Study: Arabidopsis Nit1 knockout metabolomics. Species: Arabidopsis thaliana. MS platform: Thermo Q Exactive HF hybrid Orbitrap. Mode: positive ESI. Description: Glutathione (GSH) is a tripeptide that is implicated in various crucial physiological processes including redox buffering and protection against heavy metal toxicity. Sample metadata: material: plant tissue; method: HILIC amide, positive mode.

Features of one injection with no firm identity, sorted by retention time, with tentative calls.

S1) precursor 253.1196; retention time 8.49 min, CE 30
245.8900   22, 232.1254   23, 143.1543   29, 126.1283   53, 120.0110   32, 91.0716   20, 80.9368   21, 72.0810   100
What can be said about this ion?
Fragments with one fitting formula: 126.1283 C8H16N+, 72.0810 C4H10N+.

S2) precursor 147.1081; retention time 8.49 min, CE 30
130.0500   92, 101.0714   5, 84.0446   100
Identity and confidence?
Not annotated. The spectrum may be mixed.

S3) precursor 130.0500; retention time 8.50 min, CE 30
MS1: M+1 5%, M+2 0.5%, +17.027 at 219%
130.0501   30 (C5H8NO3+ precursor), 102.0552   3, 85.0286   6 (C4H5O2+), 84.0446   100 (C4H6NO+)
Identity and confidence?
The ion is C5H8NO3+. Confidence 1.00.
Structure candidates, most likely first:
- glutamic acid, NC(CCC(=O)O)C(=O)O as [M+H-H2O]+, p=0.30
- Pyroglutamic acid, O=C1CCC(C(=O)O)N1 as [M+H]+, p=0.05
- something else, p=0.65

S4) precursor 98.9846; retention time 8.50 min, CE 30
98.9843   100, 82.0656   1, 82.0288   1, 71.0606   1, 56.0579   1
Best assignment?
The ion is H4O4P+. May be an in-source fragment.

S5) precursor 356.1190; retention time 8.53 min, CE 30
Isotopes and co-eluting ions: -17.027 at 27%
216.1135   3, 177.0396   100 (C6H9O6+), 141.0185   48 (C6H5O4+), 129.0184   7 (C5H5O4+), 113.0234   4 (C5H5O3+), 97.0284   2, 95.0129   25 (C5H3O2+), 85.0286   9 (C4H5O2+)
Identity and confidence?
Tentatively ascorbyl glucoside, O=C1OC(C(O)CO)C(O)=C1OC1OC(CO)C(O)C(O)C1O or a related isomer (C12H18O11, [M+NH4]+). Confidence 0.68.
Structure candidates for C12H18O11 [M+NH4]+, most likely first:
- ascorbyl glucoside, O=C1OC(C(O)CO)C(O)=C1OC1OC(CO)C(O)C(O)C1O, p=0.68
- O=C1OC(C(O)CO)C(OC2OC(CO)C(O)C(O)C2O)C1=O, p=0.13
- something else, p=0.19

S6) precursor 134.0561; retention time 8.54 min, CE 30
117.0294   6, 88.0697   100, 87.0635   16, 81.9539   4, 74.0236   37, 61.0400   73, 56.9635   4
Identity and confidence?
The ion is C3H8N3O3+.

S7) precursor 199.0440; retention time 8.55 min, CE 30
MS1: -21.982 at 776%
199.0450   3 (C4H8N4NaO4+ precursor), 182.0814   5, 181.0974   2, 139.0116   27 (C3H4N2NaO3+), 125.0000   29, 101.1156   64, 96.0056   3, 83.0217   100
Which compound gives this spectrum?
[M+Na]+ of C4H8N4O4, probably Allantoic acid, NC(=O)NC(NC(N)=O)C(=O)O. Confidence 0.87.
Structure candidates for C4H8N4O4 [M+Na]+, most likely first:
- Allantoic acid, NC(=O)NC(NC(N)=O)C(=O)O, p=0.87
- something else, p=0.13

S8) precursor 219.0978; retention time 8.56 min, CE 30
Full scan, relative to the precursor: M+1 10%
219.0979   27 (C8H15N2O5+ precursor), 202.0713   51 (C8H12NO5+), 201.0870   2, 184.0607   9 (C8H10NO4+), 173.0923   5 (C7H13N2O3+), 156.0656   29 (C7H10NO3+), 142.0501   13 (C6H8NO3+), 141.0006   12, 138.0551   3, 130.0500   20 (C5H8NO3+), 105.0450   3, 95.0493   6 (C6H7O+), 90.0551   100 (C3H8NO2+), 84.0445   29 (C4H6NO+), 72.0445   8 (C3H6NO+)
What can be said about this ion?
[M+H]+ of C8H14N2O5, probably gamma-glutamyl-beta-alanine, NC(CCC(=O)NCCC(=O)O)C(=O)O. Confidence 0.78.
Structure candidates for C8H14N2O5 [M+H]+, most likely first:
- gamma-glutamyl-beta-alanine, NC(CCC(=O)NCCC(=O)O)C(=O)O, p=0.78
- CC(NC(=O)CCC(N)C(=O)O)C(=O)O, p=0.04
- something else, p=0.18

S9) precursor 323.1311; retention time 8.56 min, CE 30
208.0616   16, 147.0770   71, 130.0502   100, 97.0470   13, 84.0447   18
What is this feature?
Fragments with one fitting formula: 130.0502 C5H8NO3+, 84.0447 C4H6NO+.

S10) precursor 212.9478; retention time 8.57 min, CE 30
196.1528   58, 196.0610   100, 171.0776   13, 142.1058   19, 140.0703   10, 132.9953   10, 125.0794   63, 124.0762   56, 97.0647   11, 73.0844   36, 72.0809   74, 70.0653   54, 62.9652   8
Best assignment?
Unassigned. The spectrum may be mixed.

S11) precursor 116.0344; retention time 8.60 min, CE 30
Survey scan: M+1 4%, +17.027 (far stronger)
116.0344   100 (C4H6NO3+ precursor), 99.0079   29 (C4H3O3+), 98.0240   9 (C4H4NO2+), 88.0395   72 (C3H6NO2+), 74.0238   94 (C2H4NO2+), 70.0653   65, 70.0289   30 (C3H4NO+)
Annotation?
The ion is C4H6NO3+. Confidence 1.00.
Structure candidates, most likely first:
- Aspartic acid, NC(CC(=O)O)C(=O)O as [M+H-H2O]+, p=0.30
- 3-aminooxolane-2,5-dione, NC1CC(=O)OC1=O as [M+H]+, p=0.08
- something else, p=0.62

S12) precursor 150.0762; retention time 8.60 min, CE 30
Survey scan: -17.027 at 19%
150.0762   64 (C5H12NO4+ precursor), 133.0581   7, 132.0656   17 (C5H10NO3+), 114.0551   26 (C5H8NO2+), 104.0707   100 (C4H10NO2+), 87.0442   37 (C4H7O2+), 86.0601   64 (C4H8NO+), 85.0477   3, 74.0238   14 (C2H4NO2+), 69.0337   18 (C4H5O+), 68.0497   49 (C4H6N+), 61.0287   3
What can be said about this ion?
Tentatively NC(CC(O)CO)C(=O)O (C5H11NO4, [M+H]+). Confidence 0.66.
Structure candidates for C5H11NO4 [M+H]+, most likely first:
- NC(CC(O)CO)C(=O)O, p=0.66
- 2-amino-4,4-dihydroxy-3-methylbutanoic acid, CC(C(O)O)C(N)C(=O)O, p=0.06
- something else, p=0.28

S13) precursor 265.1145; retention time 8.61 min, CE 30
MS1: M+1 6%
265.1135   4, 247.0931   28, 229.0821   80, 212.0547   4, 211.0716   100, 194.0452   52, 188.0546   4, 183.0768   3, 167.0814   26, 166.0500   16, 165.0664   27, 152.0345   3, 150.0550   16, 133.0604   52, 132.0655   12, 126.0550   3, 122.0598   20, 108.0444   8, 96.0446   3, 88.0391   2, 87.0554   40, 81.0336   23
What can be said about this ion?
Ion formula probably C8H17N4O6+. A better scan would help confirm this. Some main peaks are unassigned, so the spectrum may be mixed.

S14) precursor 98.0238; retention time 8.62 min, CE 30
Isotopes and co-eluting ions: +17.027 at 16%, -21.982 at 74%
98.0238   100 (C4H4NO2+ precursor), 81.0335   4, 70.0654   13, 70.0289   96 (C3H4NO+), 55.0546   8, 53.0026   13 (C3HO+)
What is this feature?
Likely formula C4H3NO2 ([M+H]+, ion C4H4NO2+). Confidence 0.87.
Structure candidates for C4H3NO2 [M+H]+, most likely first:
- Maleimide, O=C1C=CC(=O)N1, p=0.39
- 5-iminofuran-2-one, N=C1C=CC(=O)O1, p=0.09
- 3-iminocyclobutane-1,2-dione, N=C1CC(=O)C1=O, p=0.07
- 1H-pyrrole-2,3-dione, O=C1C=CNC1=O, p=0.06
- 3-iminofuran-2-one, N=C1C=COC1=O, p=0.03
- something else, p=0.36

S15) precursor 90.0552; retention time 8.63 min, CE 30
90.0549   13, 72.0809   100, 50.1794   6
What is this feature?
The ion is C3H8NO2+. A better scan would help confirm this. Some main peaks are unassigned, so the spectrum may be mixed.

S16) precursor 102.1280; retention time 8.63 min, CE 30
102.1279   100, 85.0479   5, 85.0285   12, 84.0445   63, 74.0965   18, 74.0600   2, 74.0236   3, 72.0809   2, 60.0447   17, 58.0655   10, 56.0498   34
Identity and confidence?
The ion is C6H16N+. A better scan would help confirm this. The spectrum may be mixed.

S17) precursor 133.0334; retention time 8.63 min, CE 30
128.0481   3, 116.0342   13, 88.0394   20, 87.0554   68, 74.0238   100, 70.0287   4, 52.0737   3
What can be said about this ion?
No confident match or formula. The spectrum may be mixed.

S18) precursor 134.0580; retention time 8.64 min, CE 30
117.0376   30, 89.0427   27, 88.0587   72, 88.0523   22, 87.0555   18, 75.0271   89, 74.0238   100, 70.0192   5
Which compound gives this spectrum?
Fragments with one fitting formula: 87.0555 C3H7N2O+, 74.0238 C2H4NO2+. The spectrum may be mixed.

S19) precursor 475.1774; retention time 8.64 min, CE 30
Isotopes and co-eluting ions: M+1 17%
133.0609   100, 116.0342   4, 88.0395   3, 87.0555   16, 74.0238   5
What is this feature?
Ranked ion formulas (unconfirmed): C16H31N2O14+ (100% of fragment height); C29H23N4O3+ (100% of fragment height). If C16H31N2O14+: assigned ions: 133.0609 C4H9N2O3+, 87.0555 C3H7N2O+, 74.0238 C2H4NO2+.

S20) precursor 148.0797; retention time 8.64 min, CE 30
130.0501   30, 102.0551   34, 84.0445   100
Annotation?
Unknown. The spectrum may be mixed.

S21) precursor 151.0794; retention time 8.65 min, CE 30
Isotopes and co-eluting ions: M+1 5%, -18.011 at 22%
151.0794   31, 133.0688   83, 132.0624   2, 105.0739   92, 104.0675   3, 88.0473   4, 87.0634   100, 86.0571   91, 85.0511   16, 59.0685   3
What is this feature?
Losses from the precursor: H2O to 133.0688, CH2O2 to 105.0739, CH2O2 + H2O to 87.0634.

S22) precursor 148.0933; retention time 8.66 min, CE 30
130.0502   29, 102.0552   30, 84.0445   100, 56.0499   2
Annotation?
Not annotated. The spectrum may be mixed.
